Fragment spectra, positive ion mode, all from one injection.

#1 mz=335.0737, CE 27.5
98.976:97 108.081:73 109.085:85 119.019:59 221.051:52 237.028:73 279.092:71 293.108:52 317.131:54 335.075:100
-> Fragments with one fitting formula: 108.081 C7H10N+.

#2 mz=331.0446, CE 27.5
98.985:12 137.060:9 151.075:11 225.018:9 271.024:24 273.002:8 299.018:40 300.998:16 316.021:30[C15H8O8+•] 331.045:100[C16H11O8+ precursor]
-> [M+H]+ of C16H10O8; a weak lead is 3,4'-Di-O-methylellagic acid, COc1cc2c(=O)oc3c(OC)c(O)cc4c(=O)oc(c1O)c2c34 or something close to it.
Structure candidates for C16H10O8 [M+H]+, most likely first: 3,4'-Di-O-methylellagic acid, COc1cc2c(=O)oc3c(OC)c(O)cc4c(=O)oc(c1O)c2c34: 7%; COc1c(O)cc2c(=O)oc3c(OC)c(O)cc4c(=O)oc1c2c34: 3%; something else: 90%

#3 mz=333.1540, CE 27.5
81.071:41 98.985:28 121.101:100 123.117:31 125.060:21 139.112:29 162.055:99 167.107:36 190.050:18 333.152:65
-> Fragments with one fitting formula: 139.112 C9H15O+, 125.060 C7H9O2+, 123.117 C9H15+, 121.101 C9H13+.

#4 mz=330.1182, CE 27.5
69.034:10[C4H5O+] 78.035:13[C5H4N+] 81.034:17[C5H5O+] 85.029:11[C4H5O2+] 98.985:42 106.029:69[C6H4NO+] 109.029:12[C6H5O2+] 124.040:100[C6H6NO2+] 250.071:34[C12H12NO5+ (loss of C2H8O3)] 268.082:27[C12H14NO6+ (loss of C2H6O2)]
-> Likely formula C14H19NO8 ([M+H]+, ion C14H20NO8+).
Structure candidates for C14H19NO8 [M+H]+, most likely first: O=C(OCC1OC(OCCO)C(O)C(O)C1O)c1cccnc1 (in silico): 19%; something else: 81%

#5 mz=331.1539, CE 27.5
98.985:90 137.060:100[C8H9O2+] 147.044:43[C9H7O2+] 151.075:97[C9H11O2+] 161.060:53[C10H9O2+] 169.122:65[C10H17O2+] 189.091:42[C12H13O2+] 271.096:54[C16H15O4+ (loss of C3H8O)] 287.128:41[C17H19O4+ (loss of C2H4O)] 313.107:60
-> Likely formula C19H22O5 ([M+H]+, ion C19H23O5+).

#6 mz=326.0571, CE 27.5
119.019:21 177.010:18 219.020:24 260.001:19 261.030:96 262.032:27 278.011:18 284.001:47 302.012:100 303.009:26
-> No confident match or formula.

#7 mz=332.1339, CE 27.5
69.034:6[C4H5O+] 85.029:7[C4H5O2+] 108.081:100[C7H10N+] 124.076:17[C7H10NO+] 134.060:13[C8H8NO+] 136.076:12[C8H10NO+] 152.071:73[C8H10NO2+] 170.081:9[C8H12NO3+] 314.123:22[C14H20NO7+ (loss of H2O)] 332.134:25[C14H22NO8+ precursor]
-> [M+H]+ of C14H21NO8; a weak lead is Pyridoxine + O-Hex, Cc1ncc(COC2OC(CO)C(O)C(O)C2O)c(CO)c1O or something close to it. Class: Pyridines and derivatives.
Structure candidates for C14H21NO8 [M+H]+, most likely first: Pyridoxine + O-Hex, Cc1ncc(COC2OC(CO)C(O)C(O)C2O)c(CO)c1O: 24%; Cc1ncc(COCC2OC(O)C(O)C(O)C2O)c(CO)c1O: 6%; Cc1ncc(COC2(CO)OC(CO)C(O)C2O)c(CO)c1O: 4%; something else: 66%

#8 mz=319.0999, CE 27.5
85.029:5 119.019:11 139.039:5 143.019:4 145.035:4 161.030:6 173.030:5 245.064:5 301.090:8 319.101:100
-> Likely formula C11H20O9 ([M+Na]+, ion C11H20NaO9+).

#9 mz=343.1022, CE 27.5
65.039:6[C5H5+] 69.034:8[C4H5O+] 81.034:18[C5H5O+] 85.029:10[C4H5O2+] 109.029:10[C6H5O2+] 140.047:13[C7H8O3+•] 163.075:5[C10H11O2+] 181.049:100[C9H9O4+] 191.034:7[C10H7O4+] 325.091:12[C15H17O8+ (loss of H2O)]
-> [M+H-H2O]+ of C15H20O10; a weak lead is COc1cc(C(=O)OCC2OC(O)C(O)C(O)C2O)cc(OC)c1O or something close to it.
Structure candidates for C15H20O10 [M+H-H2O]+, most likely first: COc1cc(C(=O)OCC2OC(O)C(O)C(O)C2O)cc(OC)c1O: 56%; Benzoic acid + 1O, 2MeO, O-Hex, COc1cc(C(=O)OC2OC(CO)C(O)C(O)C2O)cc(OC)c1O: 5%; something else: 39%

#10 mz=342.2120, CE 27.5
55.055:12[C4H7+] 57.071:15[C4H9+] 69.034:6[C4H5O+] 81.034:6[C5H5O+] 85.029:18[C4H5O2+] 89.060:40[C4H9O2+] 101.096:16[C6H13O+] 107.071:39[C4H11O3+] 163.133:100[C8H19O3+] 181.050:20[C9H9O4+]
-> Likely CCCCOCCOCCOC1OC(CO)C(O)C(O)C1O or a close isomer (C14H28O8, [M+NH4]+).
Structure candidates for C14H28O8 [M+NH4]+, most likely first: CCCCOCCOCCOC1OC(CO)C(O)C(O)C1O: 71%; something else: 29%

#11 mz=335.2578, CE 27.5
57.034:27[C3H5O+] 67.055:87[C5H7+] 79.055:46[C6H7+] 81.071:84[C6H9+] 91.055:27[C7H7+] 93.070:49[C7H9+] 95.086:79[C7H11+] 107.086:29[C8H11+] 109.102:34[C8H13+] 335.258:100[C21H35O3+ precursor]
-> A weak lead: MG 18:3, C21H36O4, [M+H-H2O]+.

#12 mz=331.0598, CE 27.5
81.070:1 97.065:1 98.985:10 247.075:2[C17H11O2+ (loss of C3O3)] 257.060:1 275.070:5[C18H11O3+ (loss of C2O2)] 303.065:19[C19H11O4+ (loss of CO)] 304.068:1 316.090:1 331.060:100[C20H11O5+ precursor]
-> Best ion formula, uncertain: C20H11O5+.

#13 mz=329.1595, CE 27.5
69.034:12[C4H5O+] 79.055:11[C6H7+] 81.071:23[C6H9+] 93.070:54[C7H9+] 98.985:100 119.086:12[C9H11+] 121.101:94[C9H13+] 139.112:23[C9H15O+] 149.096:23[C10H13O+] 167.107:29[C10H15O2+]
-> Best ion formula, uncertain: C16H25O7+.

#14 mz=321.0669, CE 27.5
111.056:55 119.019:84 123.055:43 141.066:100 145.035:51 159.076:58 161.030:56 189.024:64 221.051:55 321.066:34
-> Mass differences fit C5H8O4 to 189.024, C6H8O6 to 145.035. Fragments with one fitting formula: 141.066 C6H9N2O2+, 123.055 C6H7N2O+, 111.056 C5H7N2O+.

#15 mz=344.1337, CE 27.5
69.034:3 85.029:17[C4H5O2+] 91.055:5[C7H7+] 97.029:4 119.049:21[C8H7O+] 123.044:2 127.039:3 145.049:4 147.044:100[C9H7O2+] 165.055:48[C9H9O3+]
-> [M+NH4]+ of C15H18O8; a weak lead is Coumaroyl Hexoside, O=C(C=Cc1ccc(O)cc1)OC1OC(CO)C(O)C(O)C1O or something close to it.
Structure candidates for C15H18O8 [M+NH4]+, most likely first: Coumaroyl Hexoside, O=C(C=Cc1ccc(O)cc1)OC1OC(CO)C(O)C(O)C1O: 55%; O=C(C=Cc1ccccc1O)OC1OC(CO)C(O)C(O)C1O: 5%; O=C(C=Cc1ccc(O)cc1)OCC1OC(O)C(O)C(O)C1O: 4%; O=C(O)C=Cc1ccc(OC2OC(CO)C(O)C(O)C2O)cc1: 4%; something else: 32%

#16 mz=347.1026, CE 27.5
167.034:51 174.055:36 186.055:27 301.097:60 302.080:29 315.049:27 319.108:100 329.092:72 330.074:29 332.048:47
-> Mass differences fit H2O to 329.092, CO to 319.108, CH2O2 to 301.097. Ranked ion formulas (unconfirmed): C20H15N2O4+ 0.87; C12H19N4O6S+ 0.13. The first would be C20H14N2O4 as [M+H]+. Under C20H15N2O4+: fragment formulas: 329.092 C20H13N2O3+, 319.108 C19H15N2O3+, 301.097 C19H13N2O2+, 186.055 C11H8NO2+, 174.055 C10H8NO2+, 167.034 C8H7O4+.

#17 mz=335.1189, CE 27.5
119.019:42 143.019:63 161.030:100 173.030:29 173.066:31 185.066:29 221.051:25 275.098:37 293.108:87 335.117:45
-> Mass differences fit C2H2O to 293.108, C2H4O2 to 275.098, C6H10O5 to 173.066.

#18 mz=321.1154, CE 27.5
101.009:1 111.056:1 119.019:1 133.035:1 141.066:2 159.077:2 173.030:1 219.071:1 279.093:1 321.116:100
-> Fragments with one fitting formula: 141.066 C6H9N2O2+.

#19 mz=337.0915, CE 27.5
131.049:55[C9H7O+] 191.070:53[C11H11O3+] 219.065:49[C12H11O4+] 249.055:29 263.072:38 275.092:35[C15H15O5+ (loss of CH2O3)] 277.072:41 291.064:37 295.060:100 319.058:73
-> Best ion formula, uncertain: C16H17O8+.

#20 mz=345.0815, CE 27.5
56.966:3 79.018:6[C5H3O+] 85.029:4 97.029:4 125.023:5[C6H5O3+] 143.034:8[C6H7O4+] 153.018:100[C7H5O4+] 282.137:5 299.018:5 301.034:4
-> [M+H]+ of C14H16O10; best candidate, uncertain: Theogallin, O=C(OC1CC(O)(C(=O)O)CC(O)C1O)c1cc(O)c(O)c(O)c1. Class: Organooxygen compounds.
Structure candidates for C14H16O10 [M+H]+, most likely first: Theogallin, O=C(OC1CC(O)(C(=O)O)CC(O)C1O)c1cc(O)c(O)c(O)c1: 68%; 4-O-Galloylquinic acid, O=C(OC1C(O)CC(O)(C(=O)O)CC1O)c1cc(O)c(O)c(O)c1: 11%; O=C(OC1(C(=O)O)CC(O)C(O)C(O)C1)c1cc(O)c(O)c(O)c1: 10%; O=C(O)C1(O)CC(O)C(O)C(O)(C(=O)c2cc(O)c(O)c(O)c2)C1: 4%; something else: 7%

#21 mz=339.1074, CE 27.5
69.034:8[C4H5O+] 81.034:16[C5H5O+] 89.039:9[C7H5+] 91.055:20[C7H7+] 109.029:6[C6H5O2+] 117.034:24[C8H5O+] 145.028:54[C9H5O2+] 149.060:10[C9H9O2+] 177.055:100[C10H9O3+] 321.097:13[C16H17O7+ (loss of H2O)]
-> [M+H-H2O]+ of C16H20O9; a weak lead is HY-N2723, COc1cc(C=CC(=O)OCC2OC(O)C(O)C(O)C2O)ccc1O or something close to it.
Structure candidates for C16H20O9 [M+H-H2O]+, most likely first: HY-N2723, COc1cc(C=CC(=O)OCC2OC(O)C(O)C(O)C2O)ccc1O: 19%; Feruloyl Hexoside, COc1cc(C=CC(=O)OC2OC(CO)C(O)C(O)C2O)ccc1O: 14%; something else: 67%

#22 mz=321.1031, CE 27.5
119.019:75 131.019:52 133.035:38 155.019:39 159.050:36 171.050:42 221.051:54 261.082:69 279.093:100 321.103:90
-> Mass differences fit C2H2O to 279.093, C2H4O2 to 261.082, C6H10O5 to 159.050.

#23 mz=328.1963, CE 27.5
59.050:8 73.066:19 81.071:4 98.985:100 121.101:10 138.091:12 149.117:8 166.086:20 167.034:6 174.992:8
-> Fragments with one fitting formula: 149.117 C7H17O3+, 121.101 C9H13+.

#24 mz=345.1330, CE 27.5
95.086:29[C7H11+] 109.102:31[C8H13+] 123.081:50[C8H11O+] 165.091:29[C10H13O2+] 239.070:43[C15H11O3+] 299.091:100 299.127:57 313.107:60[C18H17O5+ (loss of CH4O)] 327.122:68[C19H19O5+ (loss of H2O)] 345.132:72[C19H21O6+ precursor]
-> Likely formula C19H20O6 ([M+H]+, ion C19H21O6+).
Structure candidates for C19H20O6 [M+H]+, most likely first: COc1cc(-c2oc3c(O)cc(CCCO)c(C)c3c2O)ccc1O: 8%; COc1cc(-c2cc3cc(CCCO)cc(OC)c3o2)cc(O)c1O (in silico): 5%; something else: 87%

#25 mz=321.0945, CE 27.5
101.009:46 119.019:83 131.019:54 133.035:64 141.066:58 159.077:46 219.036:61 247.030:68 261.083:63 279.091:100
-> Fragments with one fitting formula: 141.066 C6H9N2O2+.

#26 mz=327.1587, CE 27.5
98.985:100 103.055:23[C8H7+] 107.049:36[C7H7O+] 121.065:42[C8H9O+] 122.073:62[C8H10O+•] 131.049:71[C9H7O+] 147.080:40[C10H11O+] 148.088:37[C10H12O+•] 163.075:36[C10H11O2+] 327.159:58[C20H23O4+ precursor]
-> Likely formula C20H22O4 ([M+H]+, ion C20H23O4+).

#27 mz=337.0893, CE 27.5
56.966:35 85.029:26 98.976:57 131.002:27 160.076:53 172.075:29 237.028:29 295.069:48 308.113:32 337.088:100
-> Fragments with one fitting formula: 172.075 C11H10NO+, 160.076 C10H10NO+.

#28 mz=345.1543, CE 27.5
59.050:27[C3H7O+] 95.086:34[C7H11+] 109.029:31[C6H5O2+] 109.102:33[C8H13+] 119.086:22[C9H11+] 123.081:62[C8H11O+] 137.096:32[C9H13O+] 163.039:22[C9H7O3+] 165.091:26[C10H13O2+] 191.034:100
-> The ion is C16H25O8+.

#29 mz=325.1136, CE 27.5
61.029:23[C2H5O2+] 69.034:50[C4H5O+] 85.029:100[C4H5O2+] 97.029:48[C5H5O2+] 127.039:49[C6H7O3+] 145.050:23[C6H9O4+] 145.076:27 163.044:47 235.065:34 307.089:30
-> Best ion formula, uncertain: C12H21O10+.

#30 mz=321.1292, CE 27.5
70.066:63[C4H8N+] 85.029:10[C4H5O2+] 113.071:67[C5H9N2O+] 127.039:100[C6H7O3+] 141.066:15[C6H9N2O2+] 159.077:13[C6H11N2O3+] 201.087:12[C8H13N2O4+] 267.097:13[C12H15N2O5+ (loss of 3 H2O)] 285.108:14[C12H17N2O6+ (loss of 2 H2O)] 303.119:9[C12H19N2O7+ (loss of H2O)]
-> Best ion formula, uncertain: C12H21N2O8+.

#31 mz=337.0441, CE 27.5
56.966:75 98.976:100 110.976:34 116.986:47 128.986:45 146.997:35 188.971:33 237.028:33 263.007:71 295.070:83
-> Likely calcium adduct ion: CaC10H17O10+.

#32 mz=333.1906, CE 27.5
81.070:31[C6H9+] 91.055:21[C7H7+] 93.070:27[C7H9+] 98.984:22 107.086:25[C8H11+] 109.029:21[C6H5O2+] 135.117:23[C10H15+] 137.060:34[C8H9O2+] 153.127:100[C10H17O+] 167.070:32[C9H11O3+]
-> Likely formula C16H28O7 ([M+H]+, ion C16H29O7+).

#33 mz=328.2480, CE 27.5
55.055:12[C4H7+] 79.055:6[C6H7+] 83.086:7[C6H11+] 97.102:18[C7H13+] 98.985:100 107.086:20[C8H11+] 125.096:14[C8H13O+] 174.992:9 189.112:24[C9H17O4+] 275.201:17[C18H27O2+ (loss of 2 H2O + NH3)]
-> The ion is C18H34NO4+.

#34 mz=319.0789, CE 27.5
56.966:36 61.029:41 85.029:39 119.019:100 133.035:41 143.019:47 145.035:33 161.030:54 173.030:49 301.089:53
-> Unknown.

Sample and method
Study organism: Carya illinoinensis
Mass spectrometer: Q Exactive
Project: Reference metabolome of Carya illinoinensis, several tissues, redundant spectra removed
